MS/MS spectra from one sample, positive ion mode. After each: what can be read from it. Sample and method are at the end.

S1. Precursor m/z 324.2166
s (> 33 %): m/z 149.0237 [C8H5O3+]
m (8–33 %): m/z 205.0858
w (≤ 8 %): m/z 57.0708 [C4H9+]
Call: Tentatively 2-O-(3-methylbutyl) 1-O-pentyl benzene-1,2-dicarboxylate, CCCCCOC(=O)c1ccccc1C(=O)OCCC(C)C or a related isomer (C18H26O4, [M+NH4]+). Confidence 0.51. Retention 10.7 min.

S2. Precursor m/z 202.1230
s (> 33 %): m/z 174.0916 [C11H12NO+ loss of C2H4]; 202.1229 [C13H16NO+ precursor]
w (≤ 8 %): m/z 175.0952
Call: [M+H]+ of C13H15NO; best candidate, uncertain: 6-ethoxy-2,4-dimethylquinoline, CCOc1ccc2nc(C)cc(C)c2c1. Confidence 0.67. Retention 10.7 min.
Candidates for C13H15NO [M+H]+, with the chance of each: 67% 6-ethoxy-2,4-dimethylquinoline, CCOc1ccc2nc(C)cc(C)c2c1 | 33% not listed

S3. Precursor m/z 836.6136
s (> 33 %): m/z 86.0972 [C5H12N+]; 146.9820 [C2H5NaO4P+]; 184.0737; 836.6148 [C46H88NNaO8P+ precursor]
m (8–33 %): m/z 67.0552 [C5H7+]; 81.0706 [C6H9+]; 95.0863 [C7H11+]; 125.0005; 653.5464; 777.5435 [C43H79NaO8P+ loss of C3H9N]
w (≤ 8 %): m/z 69.0709 [C5H9+]; 71.0738; 71.0865 [C5H11+]; 83.0865 [C6H11+]; 85.1022 [C6H13+]; 93.0708 [C7H9+]; 109.1020 [C8H13+]; 123.1178 [C9H15+]; 631.5681; 778.5447
Call: Ion formula probably C46H88NNaO8P+. A better scan would help confirm this. Confidence 0.86. Retention 10.5 min.

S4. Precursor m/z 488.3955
s (> 33 %): m/z 57.0708 [C4H9+]; 127.1121 [C8H15O+]; 327.2535 [C19H35O4+]
m (8–33 %): m/z 107.0709 [C4H11O3+]; 109.1018 [C8H13+]; 328.2569
w (≤ 8 %): m/z 67.0551 [C5H7+]; 74.0972
Call: Ion formula probably C27H54NO6+. Retention 10.7 min.

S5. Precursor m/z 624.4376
s (> 33 %): m/z 624.4367 [C34H64ClNNaO5+ precursor]
m (8–33 %): m/z 588.4611 [C34H63NNaO5+ loss of HCl]
w (≤ 8 %): m/z 56.0035; 57.0710 [C4H9+]; 59.0612; 67.0548 [C5H7+]; 70.0667; 71.0863 [C5H11+]; 76.0399 [C2H6NO2+]; 81.0706 [C6H9+]; 86.0243 [C3H4NO2+]; 88.1129 [C5H14N+]; 95.0864 [C7H11+]; 98.0222 [C2H5NNaO2+]; 100.0405 [C4H6NO2+]; 117.1467; 118.0500 [C4H8NO3+]; 119.1213; 133.1014 [C10H13+]; 186.0182 [C4H9ClNO5+]; 263.2367; 281.2467 [C16H34NaO2+]; 305.1243; 338.2745; 436.3423; 484.5455; 538.2964; 589.4687
Call: Ion formula probably C34H64ClNNaO5+. Confidence 0.52. Retention 10.2 min.

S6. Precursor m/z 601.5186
s (> 33 %): m/z 67.0551 [C5H7+]; 81.0706 [C6H9+]; 95.0862 [C7H11+]; 601.5203 [C39H69O4+ precursor]
m (8–33 %): m/z 55.0551 [C4H7+]; 57.0708 [C4H9+]; 59.0613; 69.0707 [C5H9+]; 79.0548 [C6H7+]; 83.0862 [C6H11+]; 93.0705 [C7H9+]; 97.1018 [C7H13+]; 109.1018 [C8H13+]; 121.1016 [C9H13+]; 123.1174 [C9H15+]; 135.1171 [C10H15+]
w (≤ 8 %): m/z 85.1019 [C6H13+]; 91.0547 [C7H7+]; 107.0862 [C8H11+]; 119.0852 [C9H11+]; 127.1121 [C8H15O+]; 137.1326 [C10H17+]; 149.1329 [C11H17+]; 263.2362; 265.2523 [C18H33O+]; 327.2537 [C19H35O4+]; 439.3839
Call: Likely formula C39H70O5 ([M+H-H2O]+, ion C39H69O4+). Confidence 0.90. Retention 10.6 min.

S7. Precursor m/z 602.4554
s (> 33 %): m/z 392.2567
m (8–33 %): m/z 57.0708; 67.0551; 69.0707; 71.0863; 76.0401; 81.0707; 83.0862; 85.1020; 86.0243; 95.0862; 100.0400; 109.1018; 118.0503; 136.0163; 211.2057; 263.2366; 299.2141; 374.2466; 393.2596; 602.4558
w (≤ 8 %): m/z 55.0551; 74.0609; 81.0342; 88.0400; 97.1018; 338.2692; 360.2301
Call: Tentative formulas, best first: C33H65NO6P+ (score 0.67, explains 91%). Under C33H65NO6P+: fragments: 392.2567 C19H39NO5P+, 374.2466 C19H37NO4P+, 360.2301 C18H35NO4P+, 338.2692 C20H36NO3+, 211.2057 C14H27O+, 136.0163 C3H7NO3P+, 118.0503 C4H8NO3+, 109.1018 C8H13+, 100.0400 C4H6NO2+, 97.1018 C7H13+, 95.0862 C7H11+, 88.0400 C3H6NO2+, 86.0243 C3H4NO2+, 85.1020 C6H13+, 83.0862 C6H11+, 81.0707 C6H9+, 81.0342 C5H5O+, 76.0401 C2H6NO2+, 74.0609 C3H8NO+, 71.0863 C5H11+, 69.0707 C5H9+, 67.0551 C5H7+, 57.0708 C4H9+, 55.0551 C4H7+. Retention 10.2 min.

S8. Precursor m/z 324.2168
s (> 33 %): m/z 149.0236 [C8H5O3+]
m (8–33 %): m/z 205.0865
Call: Tentatively 2-O-(3-methylbutyl) 1-O-pentyl benzene-1,2-dicarboxylate, CCCCCOC(=O)c1ccccc1C(=O)OCCC(C)C or a related isomer (C18H26O4, [M+NH4]+). Confidence 0.51. Retention 10.4 min.

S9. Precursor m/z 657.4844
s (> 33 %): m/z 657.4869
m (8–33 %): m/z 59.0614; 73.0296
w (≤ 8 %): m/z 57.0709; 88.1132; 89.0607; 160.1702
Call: The ion is C39H70KO5+. This ion alone may not settle the call. Retention 10.6 min.

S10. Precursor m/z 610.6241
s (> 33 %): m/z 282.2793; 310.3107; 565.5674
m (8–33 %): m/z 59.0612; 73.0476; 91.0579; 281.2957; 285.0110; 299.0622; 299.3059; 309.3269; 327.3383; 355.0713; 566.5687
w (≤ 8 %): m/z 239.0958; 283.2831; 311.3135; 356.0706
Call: Tentative formulas, best first: C38H80N3O2+ (score 0.37, explains 69%). Losses from the precursor: C2H7N to 565.5674. Fragments with one fitting formula: 59.0612 C2H7N2+. Retention 10.7 min.

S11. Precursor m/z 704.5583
s (> 33 %): m/z 71.0863 [C5H11+]; 85.1019 [C6H13+]; 102.1283 [C6H16N+]; 563.5400 [C37H71O3+]
m (8–33 %): m/z 57.0344 [C3H5O+]; 57.0708 [C4H9+]; 564.5449
w (≤ 8 %): m/z 69.0706 [C5H9+]; 83.0862 [C6H11+]; 95.0863 [C7H11+]; 103.1315; 184.0737 [C5H15NO4P+]; 308.2961 [C20H38NO+]
Call: Ion formula probably C39H79NO7P+. Likely class: Glycerophospholipids. Confidence 0.74. Retention 10.3 min.

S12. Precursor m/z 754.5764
s (> 33 %): m/z 57.0708 [C4H9+]; 71.0864 [C5H11+]; 85.1019 [C6H13+]; 613.5560 [C41H73O3+]
m (8–33 %): m/z 57.0344 [C3H5O+]; 59.0613; 614.5580
w (≤ 8 %): m/z 79.0551 [C6H7+]; 81.0707 [C6H9+]; 91.0550 [C7H7+]; 119.0859 [C9H11+]; 330.2803 [C22H36NO+]
Call: Ion formula probably C43H81NO7P+. Confidence 0.88. Retention 10.3 min.

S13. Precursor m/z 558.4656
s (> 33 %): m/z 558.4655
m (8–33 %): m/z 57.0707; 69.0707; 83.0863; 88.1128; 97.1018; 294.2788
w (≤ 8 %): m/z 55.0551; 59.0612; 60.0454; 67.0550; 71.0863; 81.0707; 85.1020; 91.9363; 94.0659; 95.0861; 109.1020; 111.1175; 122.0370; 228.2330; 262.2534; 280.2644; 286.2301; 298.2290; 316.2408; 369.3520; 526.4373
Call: Tentative formulas, best first: C32H65NO4P+ (score 0.30, explains 97%). Fragments with one fitting formula: 111.1175 C8H15+, 109.1020 C8H13+, 97.1018 C7H13+, 95.0861 C7H11+, 94.0659 C6H8N+, 88.1128 C5H14N+, 85.1020 C6H13+, 83.0863 C6H11+, 81.0707 C6H9+, 71.0863 C5H11+, 69.0707 C5H9+, 67.0550 C5H7+, 60.0454 C2H6NO+, 59.0612 C2H7N2+, 57.0707 C4H9+, 55.0551 C4H7+. Retention 10.5 min.

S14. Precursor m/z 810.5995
s (> 33 %): m/z 86.0971 [C5H12N+]; 146.9820; 184.0737 [C5H15NO4P+]; 810.5999 [C46H85NO8P+ precursor]
m (8–33 %): m/z 125.0002 [C2H6O4P+]; 751.5234
w (≤ 8 %): m/z 69.0707 [C5H9+]; 71.0739; 81.0705 [C6H9+]; 83.0863 [C6H11+]; 95.0862 [C7H11+]; 605.5492; 627.5327
Call: Likely formula C46H84NO8P ([M+H]+, ion C46H85NO8P+). A better scan would help confirm this. Confidence 0.86. Retention 10.2 min.

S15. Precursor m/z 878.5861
s (> 33 %): m/z 86.0971 [C5H12N+]; 146.9820 [C2H5NaO4P+]; 810.5975; 811.6034
m (8–33 %): m/z 81.0706 [C6H9+]; 95.0863 [C7H11+]; 184.0733; 605.5518; 627.5328; 751.5219; 781.6165
w (≤ 8 %): m/z 69.0707 [C5H9+]; 83.0863 [C6H11+]; 628.5369; 878.5981 [C47H86NNaO10P+ precursor]
Call: Ion formula probably C47H86NNaO10P+. This ion alone may not settle the call. Confidence 0.58. Retention 10.3 min.

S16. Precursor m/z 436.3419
s (> 33 %): m/z 149.0236 [C8H5O3+]
m (8–33 %): m/z 57.0708 [C4H9+]; 71.0864 [C5H11+]; 167.0341 [C8H7O4+]
w (≤ 8 %): m/z 150.0267; 279.1583
Call: Likely formula C26H42O4 ([M+NH4]+, ion C26H46NO4+). Confidence 0.93. Retention 10.8 min.
Candidates for C26H42O4 [M+NH4]+, with the chance of each: 11% Dinonyl phthalate, CCCCCCCCCOC(=O)c1ccccc1C(=O)OCCCCCCCCC | 5% Octyl decyl phthalate, CCCCCCCCCCOC(=O)c1ccccc1C(=O)OCCCCCCCC | 4% 1-O-heptyl 2-O-undecyl benzene-1,2-dicarboxylate, CCCCCCCCCCCOC(=O)c1ccccc1C(=O)OCCCCCCC | 3% bis(2-ethylheptyl) benzene-1,2-dicarboxylate, CCCCCC(CC)COC(=O)c1ccccc1C(=O)OCC(CC)CCCCC | 77% not listed

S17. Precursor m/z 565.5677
s (> 33 %): m/z 282.2792 [C18H36NO+]; 310.3105 [C20H40NO+]; 565.5673 [C36H73N2O2+ precursor]
m (8–33 %): m/z 281.2953 [C18H37N2+]; 283.2832; 299.3063 [C18H39N2O+]; 309.3268 [C20H41N2+]; 311.3141; 327.3376 [C20H43N2O+]
Call: [M+H]+ of C36H72N2O2; probably N-[2-(hexadecanoylamino)ethyl]octadecanamide, CCCCCCCCCCCCCCCCCC(=O)NCCNC(=O)CCCCCCCCCCCCCCC or a near isomer. Confidence 0.73. Retention 10.7 min.
Candidates for C36H72N2O2 [M+H]+, with the chance of each: 73% N-[2-(hexadecanoylamino)ethyl]octadecanamide, CCCCCCCCCCCCCCCCCC(=O)NCCNC(=O)CCCCCCCCCCCCCCC | 27% not listed

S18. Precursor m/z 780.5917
s (> 33 %): m/z 57.0708 [C4H9+]; 71.0863 [C5H11+]; 639.5719 [C43H75O3+]
m (8–33 %): m/z 57.0344 [C3H5O+]; 85.1019 [C6H13+]; 640.5748
w (≤ 8 %): m/z 67.0553 [C5H7+]; 69.0709 [C5H9+]; 81.0708 [C6H9+]; 83.0865 [C6H11+]; 184.0748 [C5H15NO4P+]
Call: Ion formula probably C45H83NO7P+. Confidence 0.84. Retention 10.4 min.

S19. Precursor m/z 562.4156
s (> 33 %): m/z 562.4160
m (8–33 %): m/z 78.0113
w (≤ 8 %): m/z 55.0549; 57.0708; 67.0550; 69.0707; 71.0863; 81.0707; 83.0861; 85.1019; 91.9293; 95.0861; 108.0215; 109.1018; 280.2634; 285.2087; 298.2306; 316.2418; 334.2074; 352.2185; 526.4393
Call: Fragments with one fitting formula: 109.1018 C8H13+, 95.0861 C7H11+, 85.1019 C6H13+, 83.0861 C6H11+, 81.0707 C6H9+, 71.0863 C5H11+, 69.0707 C5H9+, 67.0550 C5H7+, 57.0708 C4H9+. Retention 10.4 min.

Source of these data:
Sample origin: Homo sapiens
Sample: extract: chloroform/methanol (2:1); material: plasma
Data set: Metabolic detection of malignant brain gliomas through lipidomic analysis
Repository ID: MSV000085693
